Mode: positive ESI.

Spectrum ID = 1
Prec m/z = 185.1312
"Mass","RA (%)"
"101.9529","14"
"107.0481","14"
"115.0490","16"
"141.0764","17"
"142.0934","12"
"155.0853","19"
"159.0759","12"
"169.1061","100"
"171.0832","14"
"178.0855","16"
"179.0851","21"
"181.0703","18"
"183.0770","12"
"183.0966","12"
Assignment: Fragments with one fitting formula: 155.0853 C12H11+. Retention time: 175 s.

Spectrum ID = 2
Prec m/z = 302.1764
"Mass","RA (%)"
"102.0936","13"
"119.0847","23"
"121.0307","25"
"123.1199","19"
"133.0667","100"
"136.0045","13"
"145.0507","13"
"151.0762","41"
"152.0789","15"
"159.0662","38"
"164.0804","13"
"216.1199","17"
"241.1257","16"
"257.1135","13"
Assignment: Ion formula probably C18H24NO3+. A better scan would help confirm this. Some main peaks are unassigned, so the spectrum may be mixed. Retention time: 184 s.

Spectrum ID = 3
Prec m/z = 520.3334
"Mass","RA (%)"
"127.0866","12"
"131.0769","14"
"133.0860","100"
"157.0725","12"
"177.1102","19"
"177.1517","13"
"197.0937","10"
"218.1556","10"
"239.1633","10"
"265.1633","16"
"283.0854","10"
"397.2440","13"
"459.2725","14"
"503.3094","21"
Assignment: [M+NH4]+ of C22H46O12, probably undecaethylene glycol, OCCOCCOCCOCCOCCOCCOCCOCCOCCOCCOCCO. Retention time: 186 s.
Structure candidates for C22H46O12 [M+NH4]+, most likely first: undecaethylene glycol, OCCOCCOCCOCCOCCOCCOCCOCCOCCOCCOCCO 87%; other 13%
Peak assignments: 133.0860: C6H13O3+; 177.1102: C8H17O4+; 239.1633: C14H23O3+; 265.1633: C12H25O6+

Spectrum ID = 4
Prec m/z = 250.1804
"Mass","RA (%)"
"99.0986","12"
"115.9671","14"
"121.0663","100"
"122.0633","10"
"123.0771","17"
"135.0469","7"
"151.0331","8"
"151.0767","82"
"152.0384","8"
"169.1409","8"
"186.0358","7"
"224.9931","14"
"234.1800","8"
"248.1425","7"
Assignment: Ion formula probably C15H24NO2+. Some main peaks are unassigned, so the spectrum may be mixed. Retention time: 189 s.

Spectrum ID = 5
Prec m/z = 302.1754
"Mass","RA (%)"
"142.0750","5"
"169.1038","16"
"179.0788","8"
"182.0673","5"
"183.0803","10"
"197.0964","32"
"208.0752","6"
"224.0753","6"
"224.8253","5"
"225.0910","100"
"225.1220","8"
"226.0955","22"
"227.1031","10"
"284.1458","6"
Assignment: Ion formula probably C18H24NO3+. Retention time: 192 s.
Peak assignments: 183.0803: C13H11O+; 197.0964: C14H13O+; 225.0910: C15H13O2+ (loss of C3H11NO)

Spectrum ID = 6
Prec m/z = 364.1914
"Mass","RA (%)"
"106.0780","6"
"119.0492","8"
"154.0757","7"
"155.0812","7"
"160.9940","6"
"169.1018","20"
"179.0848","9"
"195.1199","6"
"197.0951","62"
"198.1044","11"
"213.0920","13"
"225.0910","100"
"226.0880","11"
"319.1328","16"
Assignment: Ion formula C23H26NO3+; adduct and structure open. Likely class: Benzene and substituted derivatives. A better scan would help confirm this. Retention time: 216 s.
Peak assignments: 119.0492: C8H7O+; 169.1018: C13H13+; 179.0848: C14H11+; 197.0951: C14H13O+; 213.0920: C14H13O2+; 225.0910: C15H13O2+; 319.1328: C21H19O3+ (loss of C2H7N)

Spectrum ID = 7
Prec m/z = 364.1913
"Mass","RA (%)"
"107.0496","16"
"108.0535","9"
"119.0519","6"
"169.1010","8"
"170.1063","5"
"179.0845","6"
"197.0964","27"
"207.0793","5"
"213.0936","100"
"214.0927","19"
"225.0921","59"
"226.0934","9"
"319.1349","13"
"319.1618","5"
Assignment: Ion formula C23H26NO3+; adduct and structure open. A better scan would help confirm this. Some main peaks are unassigned, so the spectrum may be mixed. Retention time: 225 s.

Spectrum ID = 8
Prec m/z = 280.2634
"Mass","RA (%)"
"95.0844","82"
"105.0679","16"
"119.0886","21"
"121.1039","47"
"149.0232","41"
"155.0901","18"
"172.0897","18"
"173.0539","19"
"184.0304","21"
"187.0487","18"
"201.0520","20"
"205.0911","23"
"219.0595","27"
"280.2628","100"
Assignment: Ion formula probably C18H34NO+. Some main peaks are unassigned, so the spectrum may be mixed. Retention time: 230 s.

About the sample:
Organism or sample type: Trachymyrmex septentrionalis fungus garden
Acquired on: maXis
Run details: method: C18 UHPLC, maXis Q-TOF ESI; material: fungus garden; extract: DCM:MeOH 2:1
Project: 20180213 NSF FGA metadata MassIVE
Accession: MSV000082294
